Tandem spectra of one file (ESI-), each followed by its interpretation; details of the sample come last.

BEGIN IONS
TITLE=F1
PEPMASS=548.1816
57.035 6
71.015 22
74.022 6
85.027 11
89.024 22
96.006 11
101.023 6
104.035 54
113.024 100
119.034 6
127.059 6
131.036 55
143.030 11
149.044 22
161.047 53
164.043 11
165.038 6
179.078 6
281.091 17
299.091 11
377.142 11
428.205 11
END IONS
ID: By mass alone: 113.024 C5H5O3-, 104.035 C3H6NO3-, 89.024 C3H5O3-, 71.015 C3H3O2-, 57.035 C3H5O-. Commonly read as 113.024 (hexuronic acid or hexose fragment), 89.024 (lactate), though other structures fit. RT 371 s.

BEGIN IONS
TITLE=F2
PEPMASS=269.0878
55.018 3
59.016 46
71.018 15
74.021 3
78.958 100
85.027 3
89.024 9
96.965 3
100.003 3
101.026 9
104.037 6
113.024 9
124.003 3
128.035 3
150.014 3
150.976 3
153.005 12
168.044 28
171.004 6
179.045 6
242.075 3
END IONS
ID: The ion is C9H17O9-. This scan alone may not settle the call. Much of the strong signal is not assigned to this ion. RT 371 s.

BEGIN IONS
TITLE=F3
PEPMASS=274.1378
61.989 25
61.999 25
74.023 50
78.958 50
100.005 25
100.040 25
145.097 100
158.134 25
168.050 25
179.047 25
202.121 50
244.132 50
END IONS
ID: By mass alone: 145.097 C6H13N2O2-. RT 371 s.

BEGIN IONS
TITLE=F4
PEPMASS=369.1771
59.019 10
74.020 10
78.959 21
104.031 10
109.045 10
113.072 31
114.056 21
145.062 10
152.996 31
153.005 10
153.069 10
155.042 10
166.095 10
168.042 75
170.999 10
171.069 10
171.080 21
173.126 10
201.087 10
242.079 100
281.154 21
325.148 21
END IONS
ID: By mass alone: 114.056 C5H8NO2-, 113.072 C5H9N2O-. The spectrum may be mixed. RT 372 s.

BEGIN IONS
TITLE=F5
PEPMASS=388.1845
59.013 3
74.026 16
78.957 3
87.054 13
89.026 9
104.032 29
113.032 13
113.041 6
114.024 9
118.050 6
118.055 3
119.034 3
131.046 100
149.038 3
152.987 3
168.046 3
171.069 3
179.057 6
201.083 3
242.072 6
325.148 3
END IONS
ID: By mass alone: 118.050 C4H8NO3-, 113.041 C9H5-, 74.026 C2H4NO2-. Commonly read as 74.026 (glycinate), though other structures fit. RT 372 s.

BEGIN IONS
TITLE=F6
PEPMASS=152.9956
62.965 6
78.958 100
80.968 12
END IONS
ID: The ion is C3H6O5P-. Estimated probability 0.91. RT 372 s.
Annotated peaks: 78.958 O3P-

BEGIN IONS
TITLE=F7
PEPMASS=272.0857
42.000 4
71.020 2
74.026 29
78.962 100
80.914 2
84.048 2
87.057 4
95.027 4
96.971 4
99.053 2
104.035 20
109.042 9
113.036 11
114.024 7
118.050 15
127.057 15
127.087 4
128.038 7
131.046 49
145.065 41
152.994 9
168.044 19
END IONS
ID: By mass alone: 118.050 C4H8NO3-, 104.035 C3H6NO3-, 74.026 C2H4NO2-. Commonly read as 74.026 (glycinate), though other structures fit. RT 372 s.

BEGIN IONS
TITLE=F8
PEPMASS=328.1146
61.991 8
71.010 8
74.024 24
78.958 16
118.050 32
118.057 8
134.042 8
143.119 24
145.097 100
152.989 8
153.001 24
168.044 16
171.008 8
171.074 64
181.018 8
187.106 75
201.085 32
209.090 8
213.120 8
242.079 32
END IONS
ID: By mass alone: 145.097 C6H13N2O2-, 118.050 C4H8NO3-, 74.024 C2H4NO2-. Commonly read as 74.024 (glycinate), though other structures fit. The spectrum may be mixed. RT 372 s.

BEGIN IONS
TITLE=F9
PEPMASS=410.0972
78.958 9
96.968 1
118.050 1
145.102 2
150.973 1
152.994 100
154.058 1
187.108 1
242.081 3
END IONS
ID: Unassigned. RT 372 s.

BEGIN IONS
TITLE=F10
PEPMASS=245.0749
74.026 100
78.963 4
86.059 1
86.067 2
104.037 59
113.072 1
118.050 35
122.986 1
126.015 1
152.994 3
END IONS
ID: Best ion formula, uncertain: C7H12F3N2O4-. This ion alone may not settle the call. Estimated probability 0.65. RT 373 s.
Annotated peaks: 118.050 C4H8NO3-; 74.026 C2H4NO2-

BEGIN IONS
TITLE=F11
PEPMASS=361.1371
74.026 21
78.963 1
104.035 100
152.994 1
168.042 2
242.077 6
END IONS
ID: Tentative formulas, best first: C13H21N4O8-, score 0.33. By mass alone: 104.035 C3H6NO3-, 74.026 C2H4NO2-. Commonly read as 74.026 (glycinate), though other structures fit. RT 373 s.

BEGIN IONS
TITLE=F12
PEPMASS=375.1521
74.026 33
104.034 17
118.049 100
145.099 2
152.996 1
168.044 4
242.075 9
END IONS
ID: Tentative formulas, best first: C14H23N4O8-, score 0.23. By mass alone: 74.026 C2H4NO2-. Commonly read as 74.026 (glycinate), though other structures fit. RT 373 s.

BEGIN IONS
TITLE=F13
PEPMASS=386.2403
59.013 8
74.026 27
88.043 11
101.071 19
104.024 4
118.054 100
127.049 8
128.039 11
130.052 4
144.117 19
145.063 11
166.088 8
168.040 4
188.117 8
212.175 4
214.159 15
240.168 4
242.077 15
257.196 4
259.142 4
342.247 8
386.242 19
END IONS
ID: By mass alone: 101.071 C4H9N2O-, 74.026 C2H4NO2-, 59.013 C2H3O2-. Commonly read as 74.026 (glycinate), though other structures fit. RT 373 s.

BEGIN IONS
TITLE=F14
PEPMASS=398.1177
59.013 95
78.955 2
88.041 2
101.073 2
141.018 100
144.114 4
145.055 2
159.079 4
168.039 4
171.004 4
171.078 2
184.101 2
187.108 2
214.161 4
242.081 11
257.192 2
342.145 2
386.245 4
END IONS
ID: Tentative formulas, best first: C16H20N3O9-, score 0.13. By mass alone: 59.013 C2H3O2-. RT 373 s.

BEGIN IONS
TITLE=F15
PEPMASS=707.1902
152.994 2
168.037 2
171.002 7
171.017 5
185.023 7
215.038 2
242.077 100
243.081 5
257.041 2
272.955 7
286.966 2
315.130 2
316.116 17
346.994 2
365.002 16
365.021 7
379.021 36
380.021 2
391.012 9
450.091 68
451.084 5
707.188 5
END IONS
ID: Tentative formulas, best first: C24H40N2O20P-, score 0.09. RT 373 s.

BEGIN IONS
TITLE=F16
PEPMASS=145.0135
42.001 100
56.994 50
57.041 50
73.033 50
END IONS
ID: Best ion formula, uncertain: C5H5O5-. Much of the strong signal is not assigned to this ion. RT 373 s.

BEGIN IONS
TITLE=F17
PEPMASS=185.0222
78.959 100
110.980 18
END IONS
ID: C4H10O6P-; most likely C4H11O6P as [M-H]-. No structure assigned. This scan alone may not settle the call. Estimated probability 0.85. RT 374 s.
Structure candidates for C4H11O6P [M-H]-, most likely first: 2,3-dihydroxypropyl methyl hydrogen phosphate, COP(=O)(O)OCC(O)CO 0.13; O=P(O)(O)OCC(O)CCO (in silico) 0.04; something else 0.83
Annotated peaks: 78.959 O3P-

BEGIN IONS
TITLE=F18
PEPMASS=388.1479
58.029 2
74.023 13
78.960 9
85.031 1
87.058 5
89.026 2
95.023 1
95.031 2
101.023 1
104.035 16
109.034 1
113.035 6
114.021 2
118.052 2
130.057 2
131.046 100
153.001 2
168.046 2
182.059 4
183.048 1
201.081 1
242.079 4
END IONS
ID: By mass alone: 113.035 C4H5N2O2-, 104.035 C3H6NO3-. RT 374 s.

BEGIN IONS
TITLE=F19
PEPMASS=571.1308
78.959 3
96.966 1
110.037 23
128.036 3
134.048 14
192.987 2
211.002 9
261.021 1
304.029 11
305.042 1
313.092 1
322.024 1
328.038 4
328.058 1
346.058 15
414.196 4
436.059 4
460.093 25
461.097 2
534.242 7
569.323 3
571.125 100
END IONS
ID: Unknown. RT 374 s.

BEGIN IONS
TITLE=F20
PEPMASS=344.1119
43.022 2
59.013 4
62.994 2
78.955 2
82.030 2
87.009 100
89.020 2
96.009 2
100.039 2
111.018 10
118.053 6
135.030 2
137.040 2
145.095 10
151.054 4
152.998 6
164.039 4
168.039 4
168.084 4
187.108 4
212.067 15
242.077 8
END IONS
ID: Best ion formula, uncertain: C13H18N3O8-. This scan alone may not settle the call. Estimated probability 0.68. RT 376 s.
Annotated peaks: 242.077 C9H12N3O5-; 212.067 C8H10N3O4-; 87.009 C3H3O3-

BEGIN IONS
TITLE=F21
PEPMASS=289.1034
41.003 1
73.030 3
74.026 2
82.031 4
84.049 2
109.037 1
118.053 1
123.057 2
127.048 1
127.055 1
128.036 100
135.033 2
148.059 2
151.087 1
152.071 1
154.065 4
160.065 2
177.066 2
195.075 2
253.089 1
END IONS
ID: Tentative formulas, best first: C11H17N2O7-, score 0.37. RT 376 s.

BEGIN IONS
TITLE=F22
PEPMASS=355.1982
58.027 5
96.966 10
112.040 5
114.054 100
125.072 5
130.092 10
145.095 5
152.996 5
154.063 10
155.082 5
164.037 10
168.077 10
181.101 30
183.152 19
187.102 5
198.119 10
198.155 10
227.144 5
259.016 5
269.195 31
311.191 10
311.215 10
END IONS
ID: Best ion formula, uncertain: C16H27N4O5-. Estimated probability 0.73. RT 377 s.
Annotated peaks: 168.077 C7H10N3O2-; 155.082 C7H11N2O2-; 125.072 C6H9N2O-; 112.040 C5H6NO2-

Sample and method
Species: Homo sapiens
Acquired on: ABI Sciex 6600 TripleTOF
Strain: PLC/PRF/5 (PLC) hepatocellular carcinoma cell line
Genotype: wild type
Material: Cultured cells
Sample: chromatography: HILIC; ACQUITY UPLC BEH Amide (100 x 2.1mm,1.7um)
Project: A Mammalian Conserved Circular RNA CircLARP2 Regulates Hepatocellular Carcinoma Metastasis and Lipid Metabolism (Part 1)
